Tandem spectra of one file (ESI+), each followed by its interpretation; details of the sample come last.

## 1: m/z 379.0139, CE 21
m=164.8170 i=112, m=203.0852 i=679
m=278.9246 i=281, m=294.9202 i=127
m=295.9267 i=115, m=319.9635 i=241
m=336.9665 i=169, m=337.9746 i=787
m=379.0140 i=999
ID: Likely inorganic or metal-containing ion. Retention time: 26.3 min.

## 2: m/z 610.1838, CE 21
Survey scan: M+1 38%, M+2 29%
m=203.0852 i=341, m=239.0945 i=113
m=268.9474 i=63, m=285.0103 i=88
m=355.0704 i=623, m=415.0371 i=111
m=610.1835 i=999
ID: Likely siloxane background ion. A better scan would help confirm this. Retention time: 26.3 min.

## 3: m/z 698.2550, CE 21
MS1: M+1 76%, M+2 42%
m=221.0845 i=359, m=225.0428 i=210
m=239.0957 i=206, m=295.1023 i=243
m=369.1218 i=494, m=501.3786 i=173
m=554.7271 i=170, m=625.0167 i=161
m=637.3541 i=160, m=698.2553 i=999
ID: Likely siloxane background ion. A better scan would help confirm this. Retention time: 26.3 min.

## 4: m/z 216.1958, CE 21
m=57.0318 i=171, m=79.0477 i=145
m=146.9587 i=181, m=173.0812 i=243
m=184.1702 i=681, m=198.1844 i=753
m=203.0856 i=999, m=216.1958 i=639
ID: C12H26NO2+; most likely C12H25NO2 as [M+H]+. No structure assigned. Retention time: 26.3 min.

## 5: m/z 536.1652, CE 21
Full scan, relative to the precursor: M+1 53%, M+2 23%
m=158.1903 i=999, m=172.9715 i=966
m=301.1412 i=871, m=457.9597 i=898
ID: Likely siloxane background ion. A better scan would help confirm this. Retention time: 26.3 min.

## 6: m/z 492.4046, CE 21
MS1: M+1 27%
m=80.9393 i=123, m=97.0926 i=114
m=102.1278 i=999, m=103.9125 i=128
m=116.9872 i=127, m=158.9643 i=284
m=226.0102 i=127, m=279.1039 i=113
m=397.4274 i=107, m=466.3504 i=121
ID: Tentative composition C30H54NO4+. A better scan would help confirm this. Some main peaks are unassigned, so the spectrum may be mixed. Retention time: 26.3 min.

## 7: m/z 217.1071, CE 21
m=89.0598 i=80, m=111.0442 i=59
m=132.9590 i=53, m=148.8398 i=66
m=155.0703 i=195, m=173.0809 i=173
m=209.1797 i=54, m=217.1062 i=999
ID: Tentative composition C10H17O5+. A better scan would help confirm this. Retention time: 26.3 min.
Chance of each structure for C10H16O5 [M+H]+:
- CC1OC2OC(C)C3OC(C)OC3C2O1 (11%)
- not listed (89%)
Peaks:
- 217.1062: precursor
- 173.0809: C8H13O4+
- 155.0703: C8H11O3+
- 111.0442: C6H7O2+
- 89.0598: C4H9O2+

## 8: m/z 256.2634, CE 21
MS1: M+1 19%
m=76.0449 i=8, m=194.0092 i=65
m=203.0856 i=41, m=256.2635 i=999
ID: Tentative composition C16H34NO+. Retention time: 26.3 min.

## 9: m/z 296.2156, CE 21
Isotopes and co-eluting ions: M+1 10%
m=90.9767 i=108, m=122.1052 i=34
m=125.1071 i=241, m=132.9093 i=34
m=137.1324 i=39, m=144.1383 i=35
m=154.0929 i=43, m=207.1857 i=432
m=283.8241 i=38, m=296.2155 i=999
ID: Ranked ion formulas (unconfirmed): C16H30N3S+, score 0.47. Retention time: 26.3 min.

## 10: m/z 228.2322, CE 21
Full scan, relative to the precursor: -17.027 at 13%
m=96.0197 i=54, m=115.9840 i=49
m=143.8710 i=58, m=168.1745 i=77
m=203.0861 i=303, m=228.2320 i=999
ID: Tentative composition C14H30NO+. Retention time: 26.3 min.

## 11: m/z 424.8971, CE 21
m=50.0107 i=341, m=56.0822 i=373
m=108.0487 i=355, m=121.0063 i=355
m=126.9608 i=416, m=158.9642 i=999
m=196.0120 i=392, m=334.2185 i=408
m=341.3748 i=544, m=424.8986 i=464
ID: Likely inorganic or metal-containing ion. A better scan would help confirm this. Retention time: 26.3 min.

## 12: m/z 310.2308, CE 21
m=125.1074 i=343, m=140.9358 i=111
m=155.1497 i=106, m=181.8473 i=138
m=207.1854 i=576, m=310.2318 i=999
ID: [M+H]+ of C17H31N3S; best candidate, uncertain: N,N'-dicyclohexylthiomorpholine-4-carboximidamide, C1CCC(N=C(NC2CCCCC2)N2CCSCC2)CC1. A better scan would help confirm this. Retention time: 26.3 min.
Chance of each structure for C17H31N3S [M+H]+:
- N,N'-dicyclohexylthiomorpholine-4-carboximidamide, C1CCC(N=C(NC2CCCCC2)N2CCSCC2)CC1 (52%)
- not listed (48%)
Peaks:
- 310.2318: precursor
- 207.1854: C13H23N2+
- 125.1074: C7H13N2+

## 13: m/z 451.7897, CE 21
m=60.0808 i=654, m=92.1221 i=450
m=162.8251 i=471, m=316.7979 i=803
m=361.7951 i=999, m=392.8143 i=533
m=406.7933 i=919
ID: Likely inorganic or metal-containing ion. The spectrum may be mixed. Retention time: 26.3 min.

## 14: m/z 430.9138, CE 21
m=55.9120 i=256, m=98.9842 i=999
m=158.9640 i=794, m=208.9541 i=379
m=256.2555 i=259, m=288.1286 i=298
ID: Likely inorganic or metal-containing ion. A better scan would help confirm this. Retention time: 26.3 min.

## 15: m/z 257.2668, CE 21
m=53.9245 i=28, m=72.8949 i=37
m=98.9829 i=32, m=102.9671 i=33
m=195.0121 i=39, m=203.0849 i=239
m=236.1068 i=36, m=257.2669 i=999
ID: Tentative composition C16H34NO+. The selected precursor is its M+1 isotope peak. Retention time: 26.3 min.

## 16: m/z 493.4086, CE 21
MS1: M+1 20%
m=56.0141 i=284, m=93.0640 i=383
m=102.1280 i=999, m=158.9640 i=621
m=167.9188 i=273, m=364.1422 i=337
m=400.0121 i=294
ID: Tentative composition C30H54NO4+. The selected precursor is its M+1 isotope peak. Retention time: 26.3 min.

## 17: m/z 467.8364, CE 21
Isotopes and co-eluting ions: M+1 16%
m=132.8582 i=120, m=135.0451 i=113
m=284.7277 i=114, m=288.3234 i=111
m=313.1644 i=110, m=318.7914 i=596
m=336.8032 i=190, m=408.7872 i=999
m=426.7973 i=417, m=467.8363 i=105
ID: Likely inorganic or metal-containing ion. Retention time: 26.3 min.

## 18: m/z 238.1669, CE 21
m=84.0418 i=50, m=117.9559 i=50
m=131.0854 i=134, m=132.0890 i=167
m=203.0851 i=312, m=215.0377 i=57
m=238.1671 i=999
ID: Composition C18H21+; not identified further. The selected precursor is its M+1 isotope peak. Retention time: 26.3 min.

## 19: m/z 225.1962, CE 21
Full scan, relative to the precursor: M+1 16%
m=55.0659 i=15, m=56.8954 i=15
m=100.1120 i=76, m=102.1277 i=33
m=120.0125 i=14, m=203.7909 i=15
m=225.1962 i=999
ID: [M+H]+ of C13H24N2O; best candidate, uncertain: Dicyclohexylurea, O=C(NC1CCCCC1)NC1CCCCC1. Retention time: 26.3 min.
Chance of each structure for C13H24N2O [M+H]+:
- Dicyclohexylurea, O=C(NC1CCCCC1)NC1CCCCC1 (52%)
- not listed (48%)
Peaks:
- 225.1962: precursor
- 102.1277: C6H16N+
- 100.1120: C6H14N+

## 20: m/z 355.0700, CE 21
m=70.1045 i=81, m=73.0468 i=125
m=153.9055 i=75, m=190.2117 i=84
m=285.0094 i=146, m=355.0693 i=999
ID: Likely siloxane background ion. A better scan would help confirm this. Retention time: 26.3 min.

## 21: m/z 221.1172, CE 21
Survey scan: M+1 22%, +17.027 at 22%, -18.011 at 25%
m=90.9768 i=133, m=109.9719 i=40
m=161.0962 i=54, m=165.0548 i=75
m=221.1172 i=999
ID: Tentative composition C13H17O3+. Retention time: 26.3 min.

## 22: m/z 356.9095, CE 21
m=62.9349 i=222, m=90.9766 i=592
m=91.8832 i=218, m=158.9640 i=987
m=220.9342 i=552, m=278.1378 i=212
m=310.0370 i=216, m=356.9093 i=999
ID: Likely inorganic or metal-containing ion. Retention time: 26.4 min.

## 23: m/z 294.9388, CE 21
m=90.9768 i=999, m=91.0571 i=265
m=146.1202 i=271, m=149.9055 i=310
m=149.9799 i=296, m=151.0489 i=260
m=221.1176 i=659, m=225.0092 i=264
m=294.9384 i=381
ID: Probably not a sample metabolite as such: salt cluster ion, C4H4O8Na5+. A better scan would help confirm this. Retention time: 26.4 min.

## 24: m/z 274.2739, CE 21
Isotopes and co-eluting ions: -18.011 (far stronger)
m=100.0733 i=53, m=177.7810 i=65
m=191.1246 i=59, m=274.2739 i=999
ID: Tentative composition C16H36NO2+. Retention time: 26.4 min.

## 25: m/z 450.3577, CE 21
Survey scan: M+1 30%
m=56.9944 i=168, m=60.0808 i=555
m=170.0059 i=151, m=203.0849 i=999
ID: Tentative composition C27H48NO4+. Retention time: 26.4 min.

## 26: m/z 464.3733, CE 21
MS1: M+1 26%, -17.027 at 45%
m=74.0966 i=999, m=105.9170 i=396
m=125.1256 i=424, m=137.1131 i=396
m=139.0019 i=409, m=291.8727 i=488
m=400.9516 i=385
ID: Tentative composition C28H50NO4+. Some main peaks are unassigned, so the spectrum may be mixed. Retention time: 26.4 min.

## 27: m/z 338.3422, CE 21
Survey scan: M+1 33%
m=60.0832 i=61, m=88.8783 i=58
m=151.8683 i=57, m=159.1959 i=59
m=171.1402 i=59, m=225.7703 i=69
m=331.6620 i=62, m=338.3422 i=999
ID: Composition C22H44NO+; not identified further. A better scan would help confirm this. Retention time: 26.4 min.

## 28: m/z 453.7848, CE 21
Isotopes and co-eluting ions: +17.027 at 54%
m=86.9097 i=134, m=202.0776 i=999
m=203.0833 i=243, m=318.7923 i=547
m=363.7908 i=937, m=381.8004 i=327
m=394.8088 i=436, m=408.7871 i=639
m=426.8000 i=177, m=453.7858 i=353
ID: Likely inorganic or metal-containing ion. Retention time: 26.4 min.

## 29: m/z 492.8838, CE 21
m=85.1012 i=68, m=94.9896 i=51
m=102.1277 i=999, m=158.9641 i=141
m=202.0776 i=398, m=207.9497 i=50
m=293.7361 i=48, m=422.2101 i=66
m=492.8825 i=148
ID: No confident match or formula. The spectrum may be mixed. Retention time: 26.4 min.

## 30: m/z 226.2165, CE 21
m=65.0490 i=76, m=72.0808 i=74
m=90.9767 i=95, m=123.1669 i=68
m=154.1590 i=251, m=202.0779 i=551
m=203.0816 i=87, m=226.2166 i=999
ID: Composition C14H28NO+; not identified further. A better scan would help confirm this. The spectrum may be mixed. Retention time: 26.4 min.

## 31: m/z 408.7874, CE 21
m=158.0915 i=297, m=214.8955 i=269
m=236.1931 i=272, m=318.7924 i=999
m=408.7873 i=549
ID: Likely inorganic or metal-containing ion. A better scan would help confirm this. Retention time: 26.4 min.

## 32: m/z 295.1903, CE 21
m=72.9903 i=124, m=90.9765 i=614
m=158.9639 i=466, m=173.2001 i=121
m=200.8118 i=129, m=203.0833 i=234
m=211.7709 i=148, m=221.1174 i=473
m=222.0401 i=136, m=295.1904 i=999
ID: Tentative composition C17H27O4+. A better scan would help confirm this. Some main peaks are unassigned, so the spectrum may be mixed. The spectrum may be mixed. Retention time: 26.4 min.

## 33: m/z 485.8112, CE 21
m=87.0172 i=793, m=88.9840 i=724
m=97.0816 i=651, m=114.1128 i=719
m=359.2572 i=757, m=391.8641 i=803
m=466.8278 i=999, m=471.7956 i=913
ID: Likely inorganic or metal-containing ion. A better scan would help confirm this. Retention time: 26.4 min.

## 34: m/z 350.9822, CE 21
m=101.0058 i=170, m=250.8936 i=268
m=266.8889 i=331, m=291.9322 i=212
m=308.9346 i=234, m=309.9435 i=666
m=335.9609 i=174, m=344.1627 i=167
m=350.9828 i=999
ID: Likely inorganic or metal-containing ion. Retention time: 26.4 min.

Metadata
Species: Homo sapiens; human cytomegalovirus
Instrument: Thermo Orbitrap Exploris 240
Study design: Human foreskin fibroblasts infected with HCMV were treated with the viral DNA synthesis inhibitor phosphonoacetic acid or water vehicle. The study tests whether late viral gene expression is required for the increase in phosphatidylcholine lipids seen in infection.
This injection: time: 72 hours post infection; treatment: HCMV infection with vehicle (water); method: positive mode, reversed phase C18; material: cultured primary fibroblast cells; strain: primary human foreskin fibroblasts (HFF)
Study: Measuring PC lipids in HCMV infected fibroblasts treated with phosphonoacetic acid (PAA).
